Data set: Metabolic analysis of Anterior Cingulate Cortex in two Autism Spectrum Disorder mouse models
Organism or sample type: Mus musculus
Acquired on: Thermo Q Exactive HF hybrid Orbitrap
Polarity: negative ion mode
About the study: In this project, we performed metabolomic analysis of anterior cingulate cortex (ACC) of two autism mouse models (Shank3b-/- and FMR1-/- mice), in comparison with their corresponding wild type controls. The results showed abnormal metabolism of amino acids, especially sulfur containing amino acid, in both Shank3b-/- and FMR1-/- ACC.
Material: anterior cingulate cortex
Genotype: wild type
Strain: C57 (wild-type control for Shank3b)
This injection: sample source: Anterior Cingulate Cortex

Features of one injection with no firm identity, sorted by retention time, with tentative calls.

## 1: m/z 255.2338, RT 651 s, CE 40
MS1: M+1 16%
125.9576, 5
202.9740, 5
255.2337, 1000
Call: Tentative composition C16H31O2-. A better scan would help confirm this.

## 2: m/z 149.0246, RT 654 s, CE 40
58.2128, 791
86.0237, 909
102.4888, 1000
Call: Tentative composition C8H5O3-. A better scan would help confirm this. Much of the strong signal is not assigned to this ion.

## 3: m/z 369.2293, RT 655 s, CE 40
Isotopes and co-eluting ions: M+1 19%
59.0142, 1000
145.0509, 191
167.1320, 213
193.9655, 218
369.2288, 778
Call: The ion is C20H33O6-. A better scan would help confirm this. Confidence 0.90.
Candidates for C19H32O4 [M+HCOO]-, with the chance of each: 0.20 1-Acetoxy-2-hydroxy-16-heptadecyn-4-one, C#CCCCCCCCCCCCC(=O)CC(O)COC(C)=O; 0.80 other
Assigned peaks: 59.0142 C2H3O2-; 145.0509 C6H9O4-; 369.2288 C20H33O6- (precursor)

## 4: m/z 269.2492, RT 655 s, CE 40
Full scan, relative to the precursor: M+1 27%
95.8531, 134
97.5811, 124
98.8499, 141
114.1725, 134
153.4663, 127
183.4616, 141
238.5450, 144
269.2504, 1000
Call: Tentative composition C17H33O2-. A better scan would help confirm this.

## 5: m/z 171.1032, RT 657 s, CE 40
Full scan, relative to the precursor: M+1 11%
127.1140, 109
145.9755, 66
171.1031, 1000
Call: The ion is C9H15O3-. A better scan would help confirm this. Confidence 0.95.
Assigned peaks: 127.1140 C8H15O- (CO2 lost); 171.1031 C9H15O3- (precursor)

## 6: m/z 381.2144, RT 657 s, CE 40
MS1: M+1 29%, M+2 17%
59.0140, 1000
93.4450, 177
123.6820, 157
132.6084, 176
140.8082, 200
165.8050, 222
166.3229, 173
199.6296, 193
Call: Tentative composition C17H33O9-. A better scan would help confirm this. Much of the strong signal is not assigned to this ion.

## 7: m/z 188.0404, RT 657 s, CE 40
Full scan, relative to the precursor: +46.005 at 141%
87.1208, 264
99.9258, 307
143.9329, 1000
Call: Reads as inorganic or metal-containing ion. A better scan would help confirm this. Confidence 0.78.

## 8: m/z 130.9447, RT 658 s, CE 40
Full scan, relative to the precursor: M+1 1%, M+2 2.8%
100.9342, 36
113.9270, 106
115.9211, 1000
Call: Reads as inorganic or metal-containing ion. Confidence 0.80.

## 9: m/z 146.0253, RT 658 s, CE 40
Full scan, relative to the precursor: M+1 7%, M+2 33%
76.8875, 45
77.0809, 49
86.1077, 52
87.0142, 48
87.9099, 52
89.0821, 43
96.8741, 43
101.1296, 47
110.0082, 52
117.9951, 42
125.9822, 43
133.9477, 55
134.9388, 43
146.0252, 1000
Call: Tentative composition C8H4NO2-. A better scan would help confirm this.

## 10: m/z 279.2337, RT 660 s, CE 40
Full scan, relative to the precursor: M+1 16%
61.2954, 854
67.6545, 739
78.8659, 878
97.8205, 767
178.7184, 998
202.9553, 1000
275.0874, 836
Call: The ion is C18H31O2-. A better scan would help confirm this. Much of the strong signal is not assigned to this ion.

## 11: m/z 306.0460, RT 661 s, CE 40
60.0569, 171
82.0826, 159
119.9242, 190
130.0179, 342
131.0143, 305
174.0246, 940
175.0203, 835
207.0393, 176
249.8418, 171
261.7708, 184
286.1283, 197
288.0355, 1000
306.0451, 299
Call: Ranked ion formulas (unconfirmed): C14H10ClFN3O2-, score 0.18. Neutral losses: H2O to 288.0355.

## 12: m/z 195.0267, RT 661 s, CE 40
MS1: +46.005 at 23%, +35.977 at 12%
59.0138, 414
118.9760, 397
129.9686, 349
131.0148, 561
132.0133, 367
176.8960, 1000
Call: Reads as inorganic or metal-containing ion. A better scan would help confirm this. Confidence 0.78.

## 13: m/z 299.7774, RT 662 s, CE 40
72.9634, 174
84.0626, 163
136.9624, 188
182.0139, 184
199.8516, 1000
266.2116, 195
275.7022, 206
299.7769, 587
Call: Reads as inorganic or metal-containing ion. Confidence 0.65.

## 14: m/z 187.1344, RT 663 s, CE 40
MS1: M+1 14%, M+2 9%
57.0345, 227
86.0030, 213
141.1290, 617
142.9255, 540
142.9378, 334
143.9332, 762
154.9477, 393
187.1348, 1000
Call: The ion is C10H19O3-. Much of the strong signal is not assigned to this ion.

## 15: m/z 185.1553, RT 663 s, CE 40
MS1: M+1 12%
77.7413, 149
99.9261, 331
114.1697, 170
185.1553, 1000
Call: The ion is C11H21O2-. A better scan would help confirm this.
